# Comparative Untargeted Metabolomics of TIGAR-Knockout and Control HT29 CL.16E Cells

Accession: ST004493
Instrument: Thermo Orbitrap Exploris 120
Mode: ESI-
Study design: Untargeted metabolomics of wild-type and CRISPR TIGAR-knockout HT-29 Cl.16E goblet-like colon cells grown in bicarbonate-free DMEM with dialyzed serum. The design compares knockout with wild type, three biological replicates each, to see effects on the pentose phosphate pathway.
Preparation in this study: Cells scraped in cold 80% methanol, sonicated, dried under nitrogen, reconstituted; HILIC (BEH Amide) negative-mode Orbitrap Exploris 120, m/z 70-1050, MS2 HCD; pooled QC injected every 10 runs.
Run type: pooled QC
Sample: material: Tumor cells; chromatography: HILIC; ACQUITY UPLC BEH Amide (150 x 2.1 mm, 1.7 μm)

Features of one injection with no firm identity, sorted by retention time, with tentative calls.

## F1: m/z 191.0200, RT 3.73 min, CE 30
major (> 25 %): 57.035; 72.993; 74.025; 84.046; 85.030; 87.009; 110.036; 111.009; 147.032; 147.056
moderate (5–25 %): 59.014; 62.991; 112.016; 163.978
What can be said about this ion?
Ion formula C6H7O7-; adduct and structure open.

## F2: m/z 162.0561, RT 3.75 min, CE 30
major (> 25 %): 98.963; 121.029 [C7H5O2- (loss of C2H3N)]
moderate (5–25 %): 41.998 [CNO- (loss of C8H8O)]; 59.014 [C2H3O2- (loss of C7H5N)]; 72.993; 75.009; 96.966; 101.024; 117.054; 119.070; 121.955; 147.045; 149.009
minor (≤ 5 %): 89.025
Identity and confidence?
Ion formula probably C9H8NO2-. (p = 0.82)

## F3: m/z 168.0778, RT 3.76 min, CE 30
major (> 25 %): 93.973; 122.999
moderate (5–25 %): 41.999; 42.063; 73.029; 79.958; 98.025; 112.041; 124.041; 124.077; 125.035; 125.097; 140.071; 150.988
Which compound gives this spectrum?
Ion formula probably C7H10N3O2-. This scan alone may not settle the call. Some main peaks are unassigned, so the spectrum may be mixed.

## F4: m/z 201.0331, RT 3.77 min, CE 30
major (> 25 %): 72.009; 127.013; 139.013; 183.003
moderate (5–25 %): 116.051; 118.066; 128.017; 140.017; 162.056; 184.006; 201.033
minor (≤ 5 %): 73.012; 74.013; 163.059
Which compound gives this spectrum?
Fragments with one fitting formula: 72.009 C2H2NO2-.

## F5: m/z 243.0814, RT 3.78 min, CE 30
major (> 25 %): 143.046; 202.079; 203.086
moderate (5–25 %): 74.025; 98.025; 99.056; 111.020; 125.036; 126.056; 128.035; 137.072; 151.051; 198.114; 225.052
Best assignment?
Ion formula probably C9H12N3O5-. What was isolated is the M+1 isotope of that ion. The spectrum may be mixed.

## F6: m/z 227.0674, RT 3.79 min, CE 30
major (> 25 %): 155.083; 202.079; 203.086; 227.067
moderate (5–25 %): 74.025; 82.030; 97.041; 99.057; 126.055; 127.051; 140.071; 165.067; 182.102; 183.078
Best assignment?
Ion formula C9H11N2O5-; adduct and structure open. This scan alone may not settle the call.

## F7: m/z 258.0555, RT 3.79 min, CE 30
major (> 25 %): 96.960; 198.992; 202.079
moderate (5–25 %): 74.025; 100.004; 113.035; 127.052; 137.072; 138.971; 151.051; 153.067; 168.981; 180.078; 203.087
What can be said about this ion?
Ion formula C9H12N3O4S-; adduct and structure open. This scan alone may not settle the call. Some main peaks are unassigned, so the spectrum may be mixed. The spectrum may be mixed.

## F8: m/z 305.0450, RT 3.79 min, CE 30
major (> 25 %): 80.965 [HO3S-]; 113.036 [C4H5N2O2- (loss of C6H8O5S)]; 149.036 [C7H5N2O2- (loss of C3H8O5S)]; 180.078; 202.079; 203.086; 224.068; 225.052 [C9H9N2O5- (loss of CH4O2S)]
moderate (5–25 %): 137.072 [C7H9N2O- (loss of C3H4O6S)]; 143.046 [C5H7N2O3- (loss of C5H6O4S)]; 153.067 [C7H9N2O2- (loss of C3H4O5S)]; 160.007 [C5H6NO3S- (loss of C5H7NO4)]; 165.067 [C8H9N2O2- (loss of C2H4O5S)]; 253.047 [C10H9N2O6- (loss of H4OS)]
What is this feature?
Ion formula probably C10H13N2O7S-. This scan alone may not settle the call. (p = 0.79)

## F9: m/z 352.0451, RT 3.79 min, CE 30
major (> 25 %): 165.067 [C8H9N2O2- (loss of C2H5NO7S)]; 202.079; 203.086; 225.052 [C9H9N2O5- (loss of CH5NO4S)]; 253.047 [C10H9N2O6- (loss of H5NO3S)]; 271.058 [C10H11N2O7- (loss of H3NO2S)]
moderate (5–25 %): 79.981; 125.036 [C5H5N2O2-]; 155.082 [C7H11N2O2- (loss of C3H3NO7S)]; 179.046 [C8H7N2O3- (loss of C2H7NO6S)]; 181.062 [C8H9N2O3- (loss of C2H5NO6S)]; 209.056 [C9H9N2O4- (loss of CH5NO5S)]; 227.068 [C9H11N2O5- (loss of CH3NO4S)]; 235.034
Identity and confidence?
Ion formula probably C10H14N3O9S-. Likely class: Carboxylic acids and derivatives. Another ion of the same compound would help confirm this. (p = 0.85)

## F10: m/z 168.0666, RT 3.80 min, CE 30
major (> 25 %): 41.999 [CNO- (loss of C7H10O2)]; 78.959; 94.980; 98.025 [C4H4NO2- (loss of C4H6O)]; 112.041 [C5H6NO2- (loss of C3H4O)]; 123.000; 124.041 [C6H6NO2- (loss of C2H4O)]; 124.077 [C7H10NO- (loss of CO2)]; 125.035; 140.072 [C7H10NO2- (loss of CO)]; 148.974; 168.066 [C8H10NO3- precursor]
moderate (5–25 %): 80.965; 85.041
Best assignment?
Ion formula probably C8H10NO3-. (p = 0.81)

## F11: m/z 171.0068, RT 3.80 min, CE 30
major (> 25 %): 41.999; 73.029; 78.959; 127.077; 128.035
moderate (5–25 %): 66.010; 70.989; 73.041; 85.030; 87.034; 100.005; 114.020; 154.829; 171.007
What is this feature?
C3H8O6P-; most likely C3H9O6P as [M-H]-. No structure assigned. Some main peaks are unassigned, so the spectrum may be mixed. The spectrum may be mixed.

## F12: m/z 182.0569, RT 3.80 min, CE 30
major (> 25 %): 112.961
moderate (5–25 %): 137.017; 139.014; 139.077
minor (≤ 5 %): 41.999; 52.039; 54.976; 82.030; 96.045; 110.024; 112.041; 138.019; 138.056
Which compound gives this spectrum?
Ion formula probably C7H8N3O3-. Another ion of the same compound would help confirm this. Some main peaks are unassigned, so the spectrum may be mixed. The spectrum may be mixed.

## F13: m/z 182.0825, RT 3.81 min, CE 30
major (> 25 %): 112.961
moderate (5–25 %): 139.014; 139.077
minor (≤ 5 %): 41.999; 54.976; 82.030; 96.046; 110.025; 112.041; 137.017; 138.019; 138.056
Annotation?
Ion formula probably C9H12NO3-. Another ion of the same compound would help confirm this. Some main peaks are unassigned, so the spectrum may be mixed. The spectrum may be mixed.

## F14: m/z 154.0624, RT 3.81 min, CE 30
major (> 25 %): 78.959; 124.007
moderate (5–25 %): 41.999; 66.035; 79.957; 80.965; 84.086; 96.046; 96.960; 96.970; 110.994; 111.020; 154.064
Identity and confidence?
Ion formula C6H8N3O2-; adduct and structure open. This scan alone may not settle the call. Some main peaks are unassigned, so the spectrum may be mixed. The spectrum may be mixed.

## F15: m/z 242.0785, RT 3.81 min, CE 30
major (> 25 %): 78.959; 98.025 [C4H4NO2- (loss of C5H8N2O3)]; 124.040 [C6H6NO2- (loss of C3H6N2O3)]; 126.056 [C6H8NO2- (loss of C3H4N2O3)]; 128.035 [C5H6NO3- (loss of C4H6N2O2)]; 141.067 [C6H9N2O2- (loss of C3H3NO3)]; 151.051 [C7H7N2O2- (loss of C2H5NO3)]; 171.006; 198.113; 202.079
moderate (5–25 %): 143.046 [C5H7N2O3- (loss of C4H5NO2)]; 152.035 [C7H6NO3- (loss of C2H6N2O2)]; 169.062 [C7H9N2O3- (loss of C2H3NO2)]; 203.086
Which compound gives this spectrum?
Ion formula probably C9H12N3O5-. (p = 0.78) The spectrum may be mixed.

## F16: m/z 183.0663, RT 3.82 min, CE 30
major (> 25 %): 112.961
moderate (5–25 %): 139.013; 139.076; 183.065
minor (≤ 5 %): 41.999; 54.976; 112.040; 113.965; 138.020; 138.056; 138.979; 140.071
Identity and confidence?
Ion formula probably C9H11O4-. Some main peaks are unassigned, so the spectrum may be mixed. The spectrum may be mixed.

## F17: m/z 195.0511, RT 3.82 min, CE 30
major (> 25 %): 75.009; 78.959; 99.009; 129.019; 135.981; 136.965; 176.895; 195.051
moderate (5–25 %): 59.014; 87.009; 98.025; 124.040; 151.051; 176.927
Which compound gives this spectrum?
[M-H]- of C6H12O7; a weak lead is Gluconic acid, O=C(O)C(O)C(O)C(O)C(O)CO or something close to it. The spectrum may be mixed.

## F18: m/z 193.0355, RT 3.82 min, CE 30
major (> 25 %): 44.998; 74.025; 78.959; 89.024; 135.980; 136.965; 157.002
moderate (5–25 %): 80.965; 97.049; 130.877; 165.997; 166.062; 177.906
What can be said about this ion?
Ion formula C6H9O7-; adduct and structure open. This scan alone may not settle the call. Some main peaks are unassigned, so the spectrum may be mixed.

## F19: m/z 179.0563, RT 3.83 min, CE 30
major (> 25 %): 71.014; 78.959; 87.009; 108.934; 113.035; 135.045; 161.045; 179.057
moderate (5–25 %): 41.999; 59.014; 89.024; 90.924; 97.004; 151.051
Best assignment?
Ion formula probably C6H11O6-. The spectrum may be mixed.

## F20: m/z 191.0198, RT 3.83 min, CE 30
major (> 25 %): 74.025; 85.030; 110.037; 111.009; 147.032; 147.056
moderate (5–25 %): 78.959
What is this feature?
Ion formula C6H7O7-; adduct and structure open. The spectrum may be mixed.

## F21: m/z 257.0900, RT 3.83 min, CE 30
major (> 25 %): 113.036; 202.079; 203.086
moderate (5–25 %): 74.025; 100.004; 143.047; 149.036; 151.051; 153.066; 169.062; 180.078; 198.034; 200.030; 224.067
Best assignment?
C9H13N4O5-; most likely C9H14N4O5 as [M-H]-. No structure assigned.

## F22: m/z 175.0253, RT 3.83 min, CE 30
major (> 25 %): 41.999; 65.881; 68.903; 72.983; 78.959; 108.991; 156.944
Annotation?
Reads as inorganic or metal-containing ion. (p = 0.80) The spectrum may be mixed.

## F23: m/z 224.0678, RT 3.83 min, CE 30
major (> 25 %): 82.030 [C4H4NO- (loss of C5H6N2O3)]; 97.041 [C4H5N2O- (loss of C5H5NO3)]; 113.036 [C4H5N2O2- (loss of C5H5NO2)]; 125.036 [C5H5N2O2- (loss of C4H5NO2)]; 126.056 [C6H8NO2- (loss of C3H2N2O2)]; 137.072 [C7H9N2O- (loss of C2HNO3)]; 139.051 [C6H7N2O2- (loss of C3H3NO2)]; 181.098; 202.079
moderate (5–25 %): 138.056 [C7H8NO2- (loss of C2H2N2O2)]; 152.035 [C7H6NO3- (loss of C2H4N2O)]; 153.067 [C7H9N2O2- (loss of C2HNO2)]; 180.078 [C8H10N3O2- (loss of CO2)]; 181.064
Best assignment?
C9H10N3O4-; most likely C9H11N3O4 as [M-H]-. No structure assigned. (p = 0.83)

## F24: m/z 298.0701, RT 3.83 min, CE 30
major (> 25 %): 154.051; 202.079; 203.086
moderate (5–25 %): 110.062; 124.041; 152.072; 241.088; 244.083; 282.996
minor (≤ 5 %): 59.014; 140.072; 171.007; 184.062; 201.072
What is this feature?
Fragments with one fitting formula: 154.051 C7H8NO3-, 152.072 C8H10NO2-, 124.041 C6H6NO2-.

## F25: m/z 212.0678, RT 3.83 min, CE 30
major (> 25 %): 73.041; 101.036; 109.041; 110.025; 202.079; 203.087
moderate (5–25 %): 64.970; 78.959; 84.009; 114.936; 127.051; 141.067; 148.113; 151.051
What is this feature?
Fragments with one fitting formula: 141.067 C6H9N2O2-, 127.051 C5H7N2O2-, 110.025 C5H4NO2-, 109.041 C5H5N2O-, 101.036 C3H5N2O2-, 84.009 C3H2NO2-, 73.041 C2H5N2O-.

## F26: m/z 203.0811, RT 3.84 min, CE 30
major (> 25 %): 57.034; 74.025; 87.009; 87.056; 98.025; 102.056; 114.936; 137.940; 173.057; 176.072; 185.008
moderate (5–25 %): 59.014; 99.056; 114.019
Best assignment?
Fragments with one fitting formula: 102.056 C4H8NO2-, 99.056 C4H7N2O-, 98.025 C4H4NO2-, 87.056 C3H7N2O-, 74.025 C2H4NO2-, 59.014 C2H3O2-, 57.034 C3H5O-. Commonly read as 74.025 (glycinate), though other structures fit. The spectrum may be mixed.

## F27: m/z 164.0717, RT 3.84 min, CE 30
major (> 25 %): 98.963; 121.029 [C7H5O2- (loss of C2H5N)]
moderate (5–25 %): 41.999 [CNO- (loss of C8H10O)]; 59.014 [C2H3O2- (loss of C7H7N)]; 71.014 [C3H3O2- (loss of C6H7N)]; 72.993; 75.009; 96.966; 101.024; 149.009
minor (≤ 5 %): 120.031; 122.062 [C7H8NO- (loss of C2H2O)]; 164.071 [C9H10NO2- precursor]
What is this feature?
[M-H]- of C9H11NO2; a weak lead is Phenylalanine, NC(Cc1ccccc1)C(=O)O or something close to it. (p = 0.59) The spectrum may be mixed.
Ranked candidates for C9H11NO2 [M-H]-: Phenylalanine, NC(Cc1ccccc1)C(=O)O, p=32%; something else, p=68%

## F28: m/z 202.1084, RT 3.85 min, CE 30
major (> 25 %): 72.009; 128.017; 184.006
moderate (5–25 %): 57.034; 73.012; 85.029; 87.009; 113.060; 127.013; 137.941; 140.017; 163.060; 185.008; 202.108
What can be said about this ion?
Ion formula C9H16NO4-; adduct and structure open. Some main peaks are unassigned, so the spectrum may be mixed. The spectrum may be mixed.

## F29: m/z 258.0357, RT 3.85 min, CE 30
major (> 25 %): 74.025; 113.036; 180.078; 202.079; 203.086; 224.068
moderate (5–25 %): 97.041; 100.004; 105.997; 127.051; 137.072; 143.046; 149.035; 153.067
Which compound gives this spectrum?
Fragments with one fitting formula: 143.046 C5H7N2O3-, 127.051 C5H7N2O2-, 113.036 C4H5N2O2-, 100.004 C3H2NO3-, 97.041 C4H5N2O-, 74.025 C2H4NO2-. Commonly read as 74.025 (glycinate), though other structures fit. The spectrum may be mixed.
